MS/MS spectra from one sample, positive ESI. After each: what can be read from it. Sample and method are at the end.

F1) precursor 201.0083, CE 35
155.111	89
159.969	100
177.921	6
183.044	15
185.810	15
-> Reads as inorganic or metal-containing ion. This scan alone may not settle the call. Eluted at 1.9 min.

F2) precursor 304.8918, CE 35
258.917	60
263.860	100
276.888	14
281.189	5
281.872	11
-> Reads as inorganic or metal-containing ion. This scan alone may not settle the call. Eluted at 2.0 min.

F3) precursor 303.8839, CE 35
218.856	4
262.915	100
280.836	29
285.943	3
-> Reads as inorganic or metal-containing ion. Eluted at 2.0 min.

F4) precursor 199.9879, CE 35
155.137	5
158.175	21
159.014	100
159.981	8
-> Reads as inorganic or metal-containing ion. This scan alone may not settle the call. Eluted at 2.0 min.

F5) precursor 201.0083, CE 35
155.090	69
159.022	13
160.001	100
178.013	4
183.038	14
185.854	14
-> Reads as inorganic or metal-containing ion. This scan alone may not settle the call. Eluted at 2.0 min.

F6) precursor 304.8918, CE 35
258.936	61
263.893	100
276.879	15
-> Reads as inorganic or metal-containing ion. Eluted at 2.0 min.

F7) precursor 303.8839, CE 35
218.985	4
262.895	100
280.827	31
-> Reads as inorganic or metal-containing ion. Eluted at 2.0 min.

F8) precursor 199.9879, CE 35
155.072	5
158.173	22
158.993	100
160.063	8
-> Reads as inorganic or metal-containing ion. This scan alone may not settle the call. Eluted at 2.0 min.

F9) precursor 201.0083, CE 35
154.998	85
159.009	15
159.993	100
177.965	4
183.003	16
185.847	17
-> Reads as inorganic or metal-containing ion. This scan alone may not settle the call. Eluted at 2.0 min.

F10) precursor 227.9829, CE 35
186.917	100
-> Reads as inorganic or metal-containing ion. Eluted at 2.0 min.

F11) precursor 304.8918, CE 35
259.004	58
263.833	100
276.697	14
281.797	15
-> Reads as inorganic or metal-containing ion. Eluted at 2.0 min.

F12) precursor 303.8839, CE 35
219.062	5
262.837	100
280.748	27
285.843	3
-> Reads as inorganic or metal-containing ion. Eluted at 2.0 min.

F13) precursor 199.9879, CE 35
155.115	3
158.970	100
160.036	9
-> Reads as inorganic or metal-containing ion. This scan alone may not settle the call. Eluted at 2.1 min.

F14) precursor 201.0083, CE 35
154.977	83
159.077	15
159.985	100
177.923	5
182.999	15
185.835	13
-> Reads as inorganic or metal-containing ion. Eluted at 2.1 min.

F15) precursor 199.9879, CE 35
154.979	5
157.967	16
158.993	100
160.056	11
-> Reads as inorganic or metal-containing ion. This scan alone may not settle the call. Eluted at 2.1 min.

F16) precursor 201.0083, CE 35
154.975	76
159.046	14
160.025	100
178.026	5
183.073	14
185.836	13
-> Reads as inorganic or metal-containing ion. This scan alone may not settle the call. Eluted at 2.1 min.

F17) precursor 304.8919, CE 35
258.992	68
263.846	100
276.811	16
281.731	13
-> Reads as inorganic or metal-containing ion. Eluted at 2.1 min.

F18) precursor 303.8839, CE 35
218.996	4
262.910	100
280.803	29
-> Reads as inorganic or metal-containing ion. Eluted at 2.1 min.

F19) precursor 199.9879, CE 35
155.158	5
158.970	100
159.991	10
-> Reads as inorganic or metal-containing ion. This scan alone may not settle the call. Eluted at 2.1 min.

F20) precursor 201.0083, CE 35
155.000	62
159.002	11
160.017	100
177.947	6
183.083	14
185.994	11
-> Reads as inorganic or metal-containing ion. This scan alone may not settle the call. Eluted at 2.1 min.

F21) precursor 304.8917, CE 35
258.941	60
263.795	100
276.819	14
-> Reads as inorganic or metal-containing ion. Eluted at 2.1 min.

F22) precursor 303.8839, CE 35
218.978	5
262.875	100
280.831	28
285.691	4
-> Reads as inorganic or metal-containing ion. Eluted at 2.2 min.

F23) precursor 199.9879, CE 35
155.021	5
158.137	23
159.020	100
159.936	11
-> Reads as inorganic or metal-containing ion. This scan alone may not settle the call. Eluted at 2.2 min.

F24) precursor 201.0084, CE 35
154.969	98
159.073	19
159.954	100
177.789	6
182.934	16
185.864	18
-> Reads as inorganic or metal-containing ion. Eluted at 2.2 min.

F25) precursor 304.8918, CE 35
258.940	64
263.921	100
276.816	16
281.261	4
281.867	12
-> Reads as inorganic or metal-containing ion. Eluted at 2.2 min.

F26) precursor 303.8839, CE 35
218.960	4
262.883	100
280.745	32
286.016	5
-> Reads as inorganic or metal-containing ion. Eluted at 2.2 min.

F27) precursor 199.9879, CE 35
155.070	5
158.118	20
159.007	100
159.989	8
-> Reads as inorganic or metal-containing ion. This scan alone may not settle the call. Eluted at 2.2 min.

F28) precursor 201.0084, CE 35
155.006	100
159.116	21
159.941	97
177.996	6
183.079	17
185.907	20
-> Reads as inorganic or metal-containing ion. This scan alone may not settle the call. Eluted at 2.2 min.

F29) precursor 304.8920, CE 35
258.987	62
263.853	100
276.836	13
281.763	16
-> Reads as inorganic or metal-containing ion. Eluted at 2.2 min.

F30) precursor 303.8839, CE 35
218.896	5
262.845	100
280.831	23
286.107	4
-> Reads as inorganic or metal-containing ion. Eluted at 2.2 min.

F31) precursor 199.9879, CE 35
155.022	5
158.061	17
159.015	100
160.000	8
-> Reads as inorganic or metal-containing ion. This scan alone may not settle the call. Eluted at 2.3 min.

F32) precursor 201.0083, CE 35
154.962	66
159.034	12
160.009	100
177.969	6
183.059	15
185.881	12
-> Reads as inorganic or metal-containing ion. This scan alone may not settle the call. Eluted at 2.3 min.

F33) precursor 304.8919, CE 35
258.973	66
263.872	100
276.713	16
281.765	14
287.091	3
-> Reads as inorganic or metal-containing ion. Eluted at 2.3 min.

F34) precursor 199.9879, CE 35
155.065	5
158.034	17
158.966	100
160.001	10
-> Reads as inorganic or metal-containing ion. This scan alone may not settle the call. Eluted at 2.3 min.

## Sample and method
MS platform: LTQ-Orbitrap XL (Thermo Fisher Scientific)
This injection: blank injection
Study: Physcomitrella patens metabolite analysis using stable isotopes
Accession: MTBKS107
